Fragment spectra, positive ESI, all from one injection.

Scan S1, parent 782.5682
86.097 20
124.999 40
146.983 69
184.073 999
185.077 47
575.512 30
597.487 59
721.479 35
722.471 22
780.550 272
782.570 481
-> Best ion formula, uncertain: C44H81NO8P+. RT = 9.0 min.
Fragment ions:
  782.570 precursor
  184.073 C5H15NO4P+
  146.983 C4H4O4P+
  124.999 C2H6O4P+

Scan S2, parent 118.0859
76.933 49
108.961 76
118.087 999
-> Best ion formula, uncertain: C5H12NO2+. This scan alone may not settle the call. RT = 9.1 min

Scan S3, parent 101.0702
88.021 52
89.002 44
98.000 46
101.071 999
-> Best ion formula, uncertain: C4H9N2O+. This scan alone may not settle the call. RT = 9.1 min

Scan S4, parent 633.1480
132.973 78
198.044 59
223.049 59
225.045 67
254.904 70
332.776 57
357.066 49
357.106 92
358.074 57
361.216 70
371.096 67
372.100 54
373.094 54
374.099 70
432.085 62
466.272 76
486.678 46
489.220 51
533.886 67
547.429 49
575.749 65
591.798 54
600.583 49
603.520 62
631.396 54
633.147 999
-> Best ion formula, uncertain: C27H30NaO16+. This ion alone may not settle the call. RT = 9.3 min

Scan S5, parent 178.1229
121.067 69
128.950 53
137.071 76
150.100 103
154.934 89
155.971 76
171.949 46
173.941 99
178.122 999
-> Ion formula C11H16NO+; adduct and structure open. This scan alone may not settle the call. RT = 9.3 min

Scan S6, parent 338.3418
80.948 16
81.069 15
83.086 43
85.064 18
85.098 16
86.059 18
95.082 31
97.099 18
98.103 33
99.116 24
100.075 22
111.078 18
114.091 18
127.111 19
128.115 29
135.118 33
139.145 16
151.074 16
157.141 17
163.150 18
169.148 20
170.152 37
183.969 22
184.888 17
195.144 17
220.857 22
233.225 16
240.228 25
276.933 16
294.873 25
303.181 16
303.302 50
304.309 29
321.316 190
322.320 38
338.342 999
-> C22H44NO+; most likely C22H43NO as [M+H]+. No structure assigned. RT = 9.3 min.
Fragment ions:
  338.342 precursor
  321.316 C22H41O+ loss of NH3
  303.302 C22H39+ loss of H2O + NH3
  170.152 C10H20NO+
  135.118 C10H15+
  127.111 C8H15O+
  114.091 C6H12NO+
  100.075 C5H10NO+
  99.116 C7H15+
  86.059 C4H8NO+
  85.064 C5H9O+
  83.086 C6H11+
  81.069 C6H9+

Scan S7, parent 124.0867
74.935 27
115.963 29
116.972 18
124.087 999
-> Best ion formula, uncertain: C6H10N3+. RT = 9.4 min

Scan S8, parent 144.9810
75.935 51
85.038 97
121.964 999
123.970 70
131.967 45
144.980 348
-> Best ion formula, uncertain: C2H7ClO3P+. This scan alone may not settle the call. Much of the strong signal is not assigned to this ion. RT = 9.5 min

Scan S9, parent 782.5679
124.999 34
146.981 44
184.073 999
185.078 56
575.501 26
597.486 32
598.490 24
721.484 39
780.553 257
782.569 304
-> Best ion formula, uncertain: C44H81NO8P+. Class: Glycerophospholipids. RT = 9.5 min.
Fragment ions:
  782.569 precursor
  184.073 C5H15NO4P+

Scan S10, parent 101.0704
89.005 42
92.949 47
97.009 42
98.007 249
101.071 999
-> Best ion formula, uncertain: C4H9N2O+. This scan alone may not settle the call. RT = 9.7 min

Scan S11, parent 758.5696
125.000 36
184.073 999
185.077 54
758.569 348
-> Tentatively the lipid PC 34:2 (C42H80NO8P, [M+H]+). RT = 9.7 min.
Fragment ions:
  758.569 precursor
  184.073 C5H15NO4P+

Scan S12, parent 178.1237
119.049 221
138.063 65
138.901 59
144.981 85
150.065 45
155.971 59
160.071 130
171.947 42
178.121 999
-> Best ion formula, uncertain: C11H16NO+. This scan alone may not settle the call. RT = 9.8 min

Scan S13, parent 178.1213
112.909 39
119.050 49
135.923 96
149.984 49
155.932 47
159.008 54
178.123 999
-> Ion formula C11H16NO+; adduct and structure open. This scan alone may not settle the call. RT = 9.9 min

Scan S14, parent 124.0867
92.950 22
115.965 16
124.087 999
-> Ion formula C6H10N3+; adduct and structure open. This scan alone may not settle the call. RT = 10.0 min

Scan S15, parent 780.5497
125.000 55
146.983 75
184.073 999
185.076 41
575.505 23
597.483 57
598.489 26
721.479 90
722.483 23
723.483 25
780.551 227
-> Best ion formula, uncertain: C42H80NNaO8P+. Class: Glycerophospholipids. RT = 10.0 min.
Fragment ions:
  780.551 precursor
  721.479 C39H71NaO8P+ loss of C3H9N
  146.983 C4H4O4P+

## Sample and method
Source: Mus musculus
Acquired on: maXis
Study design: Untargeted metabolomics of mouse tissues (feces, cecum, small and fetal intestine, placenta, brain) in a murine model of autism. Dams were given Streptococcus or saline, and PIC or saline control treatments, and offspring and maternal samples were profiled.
Dataset: CalTech murine model autism study
Tags: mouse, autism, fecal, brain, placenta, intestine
